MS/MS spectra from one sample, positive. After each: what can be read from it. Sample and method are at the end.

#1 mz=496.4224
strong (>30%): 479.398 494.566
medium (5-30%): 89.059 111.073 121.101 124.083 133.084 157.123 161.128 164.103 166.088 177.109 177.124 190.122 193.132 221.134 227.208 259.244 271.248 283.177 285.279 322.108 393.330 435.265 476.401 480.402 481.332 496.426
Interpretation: Best ion formula, uncertain: C26H58NO7+. A better scan would help confirm this. It comes off at 7.3 min.

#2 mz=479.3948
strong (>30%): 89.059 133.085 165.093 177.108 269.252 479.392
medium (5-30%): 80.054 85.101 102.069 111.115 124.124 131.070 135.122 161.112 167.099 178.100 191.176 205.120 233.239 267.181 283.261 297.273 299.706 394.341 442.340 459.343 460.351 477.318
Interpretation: Best ion formula, uncertain: C26H55O7+. It comes off at 7.3 min.

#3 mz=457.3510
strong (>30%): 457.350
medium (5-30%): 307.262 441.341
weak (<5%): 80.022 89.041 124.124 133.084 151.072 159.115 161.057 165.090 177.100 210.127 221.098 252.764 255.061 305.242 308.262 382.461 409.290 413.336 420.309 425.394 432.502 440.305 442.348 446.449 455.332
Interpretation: Best ion formula, uncertain: C26H49O6+. A better scan would help confirm this. It comes off at 7.3 min.

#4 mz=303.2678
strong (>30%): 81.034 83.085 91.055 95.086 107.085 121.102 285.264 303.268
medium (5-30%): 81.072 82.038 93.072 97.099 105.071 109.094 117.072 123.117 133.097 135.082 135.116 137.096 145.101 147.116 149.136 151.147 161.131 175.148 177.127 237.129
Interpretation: Best ion formula, uncertain: C21H35O+. Confidence 0.83. It comes off at 7.3 min.
Peaks: m/z 81.034 C5H5O+; m/z 83.085 C6H11+; m/z 91.055 C7H7+; m/z 95.086 C7H11+; m/z 107.085 C8H11+; m/z 123.117 C9H15+; m/z 135.116 C10H15+; m/z 137.096 C9H13O+; m/z 145.101 C11H13+; m/z 147.116 C11H15+; m/z 151.147 C11H19+; m/z 161.131 C12H17+; m/z 175.148 C13H19+; m/z 177.127 C12H17O+; m/z 303.268 precursor

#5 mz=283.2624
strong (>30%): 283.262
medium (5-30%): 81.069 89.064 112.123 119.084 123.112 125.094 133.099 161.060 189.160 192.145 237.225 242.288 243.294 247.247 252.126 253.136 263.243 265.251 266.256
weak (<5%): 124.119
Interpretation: Ion C18H35O2+, likely [M+H]+ of C18H34O2; structure open. It comes off at 7.4 min.

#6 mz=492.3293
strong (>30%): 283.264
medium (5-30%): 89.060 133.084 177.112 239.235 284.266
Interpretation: Best ion formula, uncertain: C28H46NO6+. A better scan would help confirm this. Confidence 0.68. It comes off at 7.4 min.
Peaks: m/z 239.235 C16H31O+; m/z 283.264 C18H35O2+

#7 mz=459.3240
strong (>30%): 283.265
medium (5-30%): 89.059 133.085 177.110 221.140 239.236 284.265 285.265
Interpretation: Best ion formula, uncertain: C27H43N2O4+. A better scan would help confirm this. It comes off at 7.4 min.

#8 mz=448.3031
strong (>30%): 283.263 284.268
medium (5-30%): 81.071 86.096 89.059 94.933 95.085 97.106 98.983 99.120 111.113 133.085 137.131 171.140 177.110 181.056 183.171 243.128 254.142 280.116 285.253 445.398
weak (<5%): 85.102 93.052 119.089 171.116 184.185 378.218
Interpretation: Best ion formula, uncertain: C26H42NO5+. A better scan would help confirm this. Confidence 0.84. It comes off at 7.4 min.
Peaks: m/z 86.096 C5H12N+; m/z 95.085 C7H11+; m/z 137.131 C10H17+; m/z 171.116 C13H15+; m/z 280.116 C14H18NO5+; m/z 283.263 C18H35O2+

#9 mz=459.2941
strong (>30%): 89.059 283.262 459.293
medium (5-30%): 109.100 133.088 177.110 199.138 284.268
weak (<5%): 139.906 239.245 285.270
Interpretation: Best ion formula, uncertain: C24H43O8+. A better scan would help confirm this. Confidence 0.80. It comes off at 7.4 min.
Peaks: m/z 89.059 C4H9O2+; m/z 283.262 C18H35O2+; m/z 459.293 precursor

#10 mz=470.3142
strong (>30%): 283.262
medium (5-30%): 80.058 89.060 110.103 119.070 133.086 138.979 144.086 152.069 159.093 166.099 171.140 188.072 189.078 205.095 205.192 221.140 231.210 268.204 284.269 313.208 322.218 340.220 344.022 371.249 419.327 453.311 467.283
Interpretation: Fragments with one fitting formula: 119.070 C5H11O3+, 89.060 C4H9O2+. Commonly read as 89.060 (polyethylene glycol unit), though other structures fit. No confident formula. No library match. It comes off at 7.4 min.

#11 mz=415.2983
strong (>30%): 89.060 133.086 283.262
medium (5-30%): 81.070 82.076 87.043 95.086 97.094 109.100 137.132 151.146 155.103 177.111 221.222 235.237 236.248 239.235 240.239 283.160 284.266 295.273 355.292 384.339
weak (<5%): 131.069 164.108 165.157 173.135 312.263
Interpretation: Fragments with one fitting formula: 137.132 C10H17+, 95.086 C7H11+, 89.060 C4H9O2+, 81.070 C6H9+. Commonly read as 89.060 (polyethylene glycol unit), though other structures fit. No confident formula. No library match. It comes off at 7.4 min.

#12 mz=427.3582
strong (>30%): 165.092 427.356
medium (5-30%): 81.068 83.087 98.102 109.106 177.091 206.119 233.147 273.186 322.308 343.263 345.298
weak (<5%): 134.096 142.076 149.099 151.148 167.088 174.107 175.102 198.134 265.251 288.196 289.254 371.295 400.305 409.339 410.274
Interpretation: Ion formula C29H47O2+; adduct and structure open. A better scan would help confirm this. It comes off at 7.5 min.

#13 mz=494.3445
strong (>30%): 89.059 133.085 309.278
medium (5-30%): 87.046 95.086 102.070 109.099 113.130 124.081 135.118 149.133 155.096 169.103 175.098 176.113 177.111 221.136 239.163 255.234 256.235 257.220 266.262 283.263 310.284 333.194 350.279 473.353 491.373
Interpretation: Best ion formula, uncertain: C26H49NNaO6+. Confidence 0.57. It comes off at 7.5 min.
Peaks: m/z 95.086 C7H11+; m/z 149.133 C11H17+; m/z 239.163 C14H23O3+; m/z 283.263 C18H35O2+; m/z 309.278 C20H37O2+

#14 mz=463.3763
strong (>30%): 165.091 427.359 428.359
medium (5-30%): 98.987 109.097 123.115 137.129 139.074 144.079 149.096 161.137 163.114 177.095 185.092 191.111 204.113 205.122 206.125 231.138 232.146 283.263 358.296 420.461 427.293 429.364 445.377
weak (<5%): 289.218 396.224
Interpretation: Best ion formula, uncertain: C29H51O4+. Confidence 0.57. It comes off at 7.5 min.
Peaks: m/z 149.096 C10H13O+; m/z 165.091 C10H13O2+; m/z 205.122 C13H17O2+; m/z 231.138 C15H19O2+; m/z 283.263 C18H35O2+; m/z 427.359 C29H47O2+
Candidates for C29H50O4 [M+H]+, with the chance of each: 11% Alpha-Tocospiro A, CC(=O)C1(O)C(C)=C(C)C(=O)C12CCC(C)(CCCC(C)CCCC(C)CCCC(C)C)O2; 9% CC1=C(C)C(=O)C(CCC(C)(O)CCCC(C)CCCC(C)CCCC(C)CO)=C(C)C1=O; 80% something else

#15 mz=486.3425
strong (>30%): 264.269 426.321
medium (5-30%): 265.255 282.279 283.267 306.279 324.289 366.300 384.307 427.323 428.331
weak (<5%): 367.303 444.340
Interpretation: [M+H]+ of C26H47NO7; a weak lead is [(2S,3S,4R)-2-acetamido-3,4-diacetyloxyoctadecyl] acetate, CCCCCCCCCCCCCCC(OC(C)=O)C(OC(C)=O)C(COC(C)=O)NC(C)=O or something close to it. Likely class: Carboxylic acids and derivatives. Confidence 0.58. It comes off at 7.5 min.
Peaks: m/z 264.269 C18H34N+; m/z 282.279 C18H36NO+; m/z 306.279 C20H36NO+; m/z 324.289 C20H38NO2+; m/z 366.300 C22H40NO3+; m/z 426.321 C24H44NO5+
Candidates for C26H47NO7 [M+H]+, with the chance of each: 58% [(2S,3S,4R)-2-acetamido-3,4-diacetyloxyoctadecyl] acetate, CCCCCCCCCCCCCCC(OC(C)=O)C(OC(C)=O)C(COC(C)=O)NC(C)=O; 5% CC(=O)NC(COC(C)=O)C(OC(C)=O)C(CCCCCCCCCCCC(C)C)OC(C)=O (in silico); 37% something else

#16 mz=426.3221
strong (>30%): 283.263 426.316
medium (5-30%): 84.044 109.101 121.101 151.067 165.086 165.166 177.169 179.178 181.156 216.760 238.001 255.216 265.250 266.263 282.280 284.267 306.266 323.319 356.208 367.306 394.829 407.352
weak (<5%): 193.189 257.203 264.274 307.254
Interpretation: Fragments with one fitting formula: 121.101 C9H13+, 109.101 C8H13+, 84.044 C4H6NO+. Commonly read as 84.044 (glutamate or glutamine fragment), though other structures fit. Formula candidates: C24H44NO5+ (43% of fragment height). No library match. It comes off at 7.5 min.

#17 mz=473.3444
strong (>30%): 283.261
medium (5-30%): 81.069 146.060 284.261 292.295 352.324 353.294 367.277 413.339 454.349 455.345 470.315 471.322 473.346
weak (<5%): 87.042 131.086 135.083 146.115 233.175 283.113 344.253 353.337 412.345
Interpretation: Best ion formula, uncertain: C26H49O7+. A better scan would help confirm this. Confidence 0.73. It comes off at 7.6 min.
Peaks: m/z 81.069 C6H9+; m/z 233.175 C12H25O4+; m/z 283.261 C18H35O2+; m/z 473.346 precursor

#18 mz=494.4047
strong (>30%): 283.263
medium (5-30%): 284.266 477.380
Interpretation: Ion formula C26H56NO7+; adduct and structure open. Some main peaks are unassigned, so the spectrum may be mixed. It comes off at 7.6 min.

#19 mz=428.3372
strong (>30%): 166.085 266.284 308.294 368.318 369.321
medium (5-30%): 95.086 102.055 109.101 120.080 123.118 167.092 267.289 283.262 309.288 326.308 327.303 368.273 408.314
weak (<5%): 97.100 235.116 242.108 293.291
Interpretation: Ion C24H46NO5+, likely [M+H]+ of C24H45NO5; structure open. Confidence 0.80. It comes off at 7.7 min.
Peaks: m/z 95.086 C7H11+; m/z 102.055 C4H8NO2+; m/z 109.101 C8H13+; m/z 120.080 C8H10N+; m/z 166.085 C9H12NO2+; m/z 266.284 C18H36N+; m/z 283.262 C18H35O2+; m/z 308.294 C20H38NO+; m/z 368.318 C22H42NO3+
Candidates for C24H45NO5 [M+H]+, with the chance of each: 21% [(2S,3R)-2-acetamido-3-acetyloxyoctadecyl] acetate, CCCCCCCCCCCCCCCC(OC(C)=O)C(COC(C)=O)NC(C)=O; 4% [2-acetamido-2-(acetyloxymethyl)heptadecyl] acetate, CCCCCCCCCCCCCCCC(COC(C)=O)(COC(C)=O)NC(C)=O; 75% something else

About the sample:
Source: Homo sapiens
MS platform: maXis
Study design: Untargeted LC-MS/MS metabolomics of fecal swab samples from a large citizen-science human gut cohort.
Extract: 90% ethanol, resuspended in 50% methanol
Clinical group: healthy
Material: feces
Title: AmericanGut3K dataset
